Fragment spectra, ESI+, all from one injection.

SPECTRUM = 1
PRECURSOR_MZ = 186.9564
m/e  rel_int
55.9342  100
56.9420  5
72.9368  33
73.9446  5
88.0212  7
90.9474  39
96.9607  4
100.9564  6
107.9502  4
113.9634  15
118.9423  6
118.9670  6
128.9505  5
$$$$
Likely inorganic or metal-containing ion. Estimated probability 0.80. It comes off at 279 s.

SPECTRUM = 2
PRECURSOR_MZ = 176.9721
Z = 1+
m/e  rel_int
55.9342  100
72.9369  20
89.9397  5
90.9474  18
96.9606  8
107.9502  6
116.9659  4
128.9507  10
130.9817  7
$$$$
Likely inorganic or metal-containing ion. Estimated probability 0.80. It comes off at 279 s.

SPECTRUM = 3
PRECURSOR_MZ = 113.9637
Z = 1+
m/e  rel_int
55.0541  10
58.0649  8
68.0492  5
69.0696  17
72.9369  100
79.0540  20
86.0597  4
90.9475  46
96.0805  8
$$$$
Likely iron adduct ion: FeC2H4NO+. Estimated probability 0.97. It comes off at 283 s.

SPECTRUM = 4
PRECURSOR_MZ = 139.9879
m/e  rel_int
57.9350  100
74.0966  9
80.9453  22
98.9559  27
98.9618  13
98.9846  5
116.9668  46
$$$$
Likely inorganic or metal-containing ion. Estimated probability 0.80. It comes off at 283 s.

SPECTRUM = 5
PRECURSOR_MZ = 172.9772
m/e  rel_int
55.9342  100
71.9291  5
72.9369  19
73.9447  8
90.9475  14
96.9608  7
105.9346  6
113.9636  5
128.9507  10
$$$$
Likely inorganic or metal-containing ion. Estimated probability 0.80. It comes off at 283 s.

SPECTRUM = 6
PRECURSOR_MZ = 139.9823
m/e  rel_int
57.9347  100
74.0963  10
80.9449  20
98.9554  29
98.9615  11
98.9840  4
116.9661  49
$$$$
Likely inorganic or metal-containing ion. Estimated probability 0.80. It comes off at 283 s.

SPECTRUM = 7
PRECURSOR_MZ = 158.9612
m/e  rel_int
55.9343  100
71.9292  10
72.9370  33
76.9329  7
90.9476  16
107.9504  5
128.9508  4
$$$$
Likely inorganic or metal-containing ion. Estimated probability 0.80. It comes off at 283 s.

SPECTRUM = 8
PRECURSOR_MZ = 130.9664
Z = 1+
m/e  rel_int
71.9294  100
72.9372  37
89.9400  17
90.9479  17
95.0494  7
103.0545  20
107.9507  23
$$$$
Likely inorganic or metal-containing ion. Estimated probability 0.80. It comes off at 284 s.

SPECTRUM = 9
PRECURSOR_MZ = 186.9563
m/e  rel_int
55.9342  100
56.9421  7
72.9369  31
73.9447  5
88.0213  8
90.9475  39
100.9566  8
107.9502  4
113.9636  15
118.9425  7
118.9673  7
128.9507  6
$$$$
Likely inorganic or metal-containing ion. Estimated probability 0.80. It comes off at 284 s.

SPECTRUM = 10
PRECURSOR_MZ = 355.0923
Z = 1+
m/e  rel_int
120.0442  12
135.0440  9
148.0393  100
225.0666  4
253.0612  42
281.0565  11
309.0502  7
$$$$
Tentative composition C18H15N2O6+. Estimated probability 0.54. It comes off at 285 s.
Peak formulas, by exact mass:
  120.0442: C7H6NO+
  135.0440: C8H7O2+
  148.0393: C8H6NO2+
  253.0612: C14H9N2O3+ (loss of C4H6O3)
  309.0502: C16H9N2O5+ (loss of C2H6O)

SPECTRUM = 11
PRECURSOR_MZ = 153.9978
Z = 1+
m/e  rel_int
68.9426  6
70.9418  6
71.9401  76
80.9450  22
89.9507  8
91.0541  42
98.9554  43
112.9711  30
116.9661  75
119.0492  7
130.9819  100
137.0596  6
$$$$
Likely inorganic or metal-containing ion. Estimated probability 0.80. It comes off at 285 s.

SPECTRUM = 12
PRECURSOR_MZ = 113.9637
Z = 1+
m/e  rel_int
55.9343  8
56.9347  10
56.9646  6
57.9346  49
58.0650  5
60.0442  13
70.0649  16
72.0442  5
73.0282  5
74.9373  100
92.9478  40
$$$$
Likely inorganic or metal-containing ion. Estimated probability 0.80. It comes off at 286 s.

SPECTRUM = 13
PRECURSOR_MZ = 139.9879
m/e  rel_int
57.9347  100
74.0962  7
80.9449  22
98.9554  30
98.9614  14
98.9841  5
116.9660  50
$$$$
Likely inorganic or metal-containing ion. Estimated probability 0.80. It comes off at 286 s.

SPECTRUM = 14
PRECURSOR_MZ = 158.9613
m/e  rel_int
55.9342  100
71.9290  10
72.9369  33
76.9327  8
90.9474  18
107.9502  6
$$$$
Likely inorganic or metal-containing ion. Estimated probability 0.80. It comes off at 286 s.

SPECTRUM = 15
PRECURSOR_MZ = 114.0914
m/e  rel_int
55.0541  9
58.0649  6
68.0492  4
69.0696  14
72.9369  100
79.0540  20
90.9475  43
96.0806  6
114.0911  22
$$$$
Tentative composition C6H12NO+. Some main peaks are unassigned, so the spectrum may be mixed. It comes off at 286 s.

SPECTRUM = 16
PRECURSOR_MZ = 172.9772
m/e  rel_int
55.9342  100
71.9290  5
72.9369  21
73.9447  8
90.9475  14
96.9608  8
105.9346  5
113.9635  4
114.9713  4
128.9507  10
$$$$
Likely inorganic or metal-containing ion. Estimated probability 0.80. It comes off at 287 s.

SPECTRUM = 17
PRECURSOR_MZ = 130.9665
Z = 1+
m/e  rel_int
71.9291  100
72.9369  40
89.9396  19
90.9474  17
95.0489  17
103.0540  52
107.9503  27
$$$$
Likely inorganic or metal-containing ion. Estimated probability 0.80. It comes off at 287 s.

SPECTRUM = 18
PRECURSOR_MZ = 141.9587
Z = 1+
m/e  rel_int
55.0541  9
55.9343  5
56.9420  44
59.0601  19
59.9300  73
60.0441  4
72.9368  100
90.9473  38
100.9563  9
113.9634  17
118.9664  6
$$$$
Likely inorganic or metal-containing ion. Estimated probability 0.80. It comes off at 287 s.

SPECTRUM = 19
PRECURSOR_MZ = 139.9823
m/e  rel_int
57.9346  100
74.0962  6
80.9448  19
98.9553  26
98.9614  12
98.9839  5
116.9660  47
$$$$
Likely inorganic or metal-containing ion. Estimated probability 0.80. It comes off at 287 s.

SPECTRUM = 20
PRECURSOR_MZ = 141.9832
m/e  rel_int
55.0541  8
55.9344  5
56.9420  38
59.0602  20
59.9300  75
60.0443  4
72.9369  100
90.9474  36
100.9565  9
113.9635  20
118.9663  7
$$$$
Likely inorganic or metal-containing ion. Estimated probability 0.80. It comes off at 287 s.

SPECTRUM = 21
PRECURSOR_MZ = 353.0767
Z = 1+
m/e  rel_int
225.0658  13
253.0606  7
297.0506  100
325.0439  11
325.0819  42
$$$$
Losses from the precursor: CO to 325.0819, C2H4 to 325.0439. Candidate ion formulas, none certain: C18H13N2O6+ 0.81. Top candidate: [M+H]+ of C18H12N2O6. Assuming C18H13N2O6+: peaks explained: 325.0819 C17H13N2O5+, 325.0439 C16H9N2O6+, 297.0506 C15H9N2O5+, 253.0606 C14H9N2O3+, 225.0658 C13H9N2O2+. It comes off at 288 s.

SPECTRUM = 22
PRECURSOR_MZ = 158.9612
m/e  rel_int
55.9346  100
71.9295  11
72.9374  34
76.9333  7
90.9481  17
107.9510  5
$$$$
Likely inorganic or metal-containing ion. Estimated probability 0.80. It comes off at 289 s.

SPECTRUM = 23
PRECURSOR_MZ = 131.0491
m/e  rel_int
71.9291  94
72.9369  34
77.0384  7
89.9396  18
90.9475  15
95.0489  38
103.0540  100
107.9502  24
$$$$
The ion is C9H7O+. Some main peaks are unassigned, so the spectrum may be mixed. It comes off at 289 s.

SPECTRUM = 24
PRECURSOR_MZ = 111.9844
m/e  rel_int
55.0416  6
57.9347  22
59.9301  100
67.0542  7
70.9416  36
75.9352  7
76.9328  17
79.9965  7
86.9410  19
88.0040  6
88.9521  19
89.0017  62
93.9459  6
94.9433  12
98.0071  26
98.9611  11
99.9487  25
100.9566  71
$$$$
Likely inorganic or metal-containing ion. Estimated probability 0.80. It comes off at 289 s.

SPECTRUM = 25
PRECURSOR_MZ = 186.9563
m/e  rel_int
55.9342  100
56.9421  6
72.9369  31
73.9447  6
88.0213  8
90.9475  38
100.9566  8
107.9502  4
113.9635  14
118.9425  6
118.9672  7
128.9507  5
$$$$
Likely inorganic or metal-containing ion. Estimated probability 0.80. It comes off at 290 s.

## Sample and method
Organism: Piper
Instrument: Orbitrap ID-X
Preparation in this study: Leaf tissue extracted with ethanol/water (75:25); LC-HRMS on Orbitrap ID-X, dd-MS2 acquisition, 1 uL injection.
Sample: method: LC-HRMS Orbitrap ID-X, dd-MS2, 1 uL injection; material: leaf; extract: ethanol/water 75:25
Title: Piper Plants LC-HRMS Screening
